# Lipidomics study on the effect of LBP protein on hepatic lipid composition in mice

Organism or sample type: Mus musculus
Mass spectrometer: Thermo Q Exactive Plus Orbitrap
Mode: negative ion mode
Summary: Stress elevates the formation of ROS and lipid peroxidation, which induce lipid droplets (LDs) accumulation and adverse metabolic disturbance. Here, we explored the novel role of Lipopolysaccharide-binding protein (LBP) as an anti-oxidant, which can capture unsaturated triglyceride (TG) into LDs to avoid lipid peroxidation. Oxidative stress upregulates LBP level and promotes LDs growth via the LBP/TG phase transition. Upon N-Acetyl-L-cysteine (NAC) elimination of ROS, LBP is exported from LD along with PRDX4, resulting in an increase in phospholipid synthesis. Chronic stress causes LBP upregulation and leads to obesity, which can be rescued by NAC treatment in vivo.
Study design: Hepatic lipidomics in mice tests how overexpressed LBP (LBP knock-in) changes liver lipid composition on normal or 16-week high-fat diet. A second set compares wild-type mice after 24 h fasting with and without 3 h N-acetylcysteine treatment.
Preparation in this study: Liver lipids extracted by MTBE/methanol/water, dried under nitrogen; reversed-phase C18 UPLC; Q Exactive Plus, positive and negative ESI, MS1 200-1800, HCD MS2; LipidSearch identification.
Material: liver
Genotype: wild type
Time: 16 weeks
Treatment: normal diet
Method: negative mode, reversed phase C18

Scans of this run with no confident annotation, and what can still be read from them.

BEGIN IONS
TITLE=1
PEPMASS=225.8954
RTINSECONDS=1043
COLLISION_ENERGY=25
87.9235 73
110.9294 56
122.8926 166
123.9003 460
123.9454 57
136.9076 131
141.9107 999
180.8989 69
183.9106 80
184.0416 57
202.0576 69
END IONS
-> Reads as inorganic or metal-containing ion.

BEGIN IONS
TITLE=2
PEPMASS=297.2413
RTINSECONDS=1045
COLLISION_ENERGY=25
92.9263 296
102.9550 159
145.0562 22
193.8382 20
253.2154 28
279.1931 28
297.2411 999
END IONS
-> Reads as inorganic or metal-containing ion.

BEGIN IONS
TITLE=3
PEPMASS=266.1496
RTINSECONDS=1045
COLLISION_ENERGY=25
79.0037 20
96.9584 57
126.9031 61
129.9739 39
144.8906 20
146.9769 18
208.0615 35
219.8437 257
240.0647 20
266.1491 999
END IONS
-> Ion formula probably C12H25O4S-. The selected precursor is its M+1 isotope peak.

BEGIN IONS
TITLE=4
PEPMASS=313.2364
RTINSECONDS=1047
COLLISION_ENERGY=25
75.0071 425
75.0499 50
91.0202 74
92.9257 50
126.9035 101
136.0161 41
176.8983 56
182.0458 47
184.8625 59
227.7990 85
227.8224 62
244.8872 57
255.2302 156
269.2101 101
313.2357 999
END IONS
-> Ion formula probably C18H33O4-.

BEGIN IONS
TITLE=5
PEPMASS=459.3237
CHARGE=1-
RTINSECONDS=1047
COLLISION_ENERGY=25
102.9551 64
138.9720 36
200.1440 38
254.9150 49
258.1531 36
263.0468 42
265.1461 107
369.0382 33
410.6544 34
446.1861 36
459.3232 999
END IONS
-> Ion formula probably C32H43O2-. This ion alone may not settle the call.

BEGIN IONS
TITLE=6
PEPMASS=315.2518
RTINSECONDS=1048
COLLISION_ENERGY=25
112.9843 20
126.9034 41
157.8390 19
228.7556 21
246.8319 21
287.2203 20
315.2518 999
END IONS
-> The ion is C18H35O4-. This scan alone may not settle the call.

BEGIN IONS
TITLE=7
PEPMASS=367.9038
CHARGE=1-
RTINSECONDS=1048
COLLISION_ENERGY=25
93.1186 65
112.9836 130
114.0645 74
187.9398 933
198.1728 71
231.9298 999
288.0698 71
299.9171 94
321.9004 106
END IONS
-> Reads as inorganic or metal-containing ion.

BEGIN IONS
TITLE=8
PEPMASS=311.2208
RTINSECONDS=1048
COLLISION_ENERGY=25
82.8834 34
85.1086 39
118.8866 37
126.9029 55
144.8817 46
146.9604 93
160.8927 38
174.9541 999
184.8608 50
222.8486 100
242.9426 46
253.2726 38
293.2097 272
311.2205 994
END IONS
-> Ion formula probably C18H31O4-.
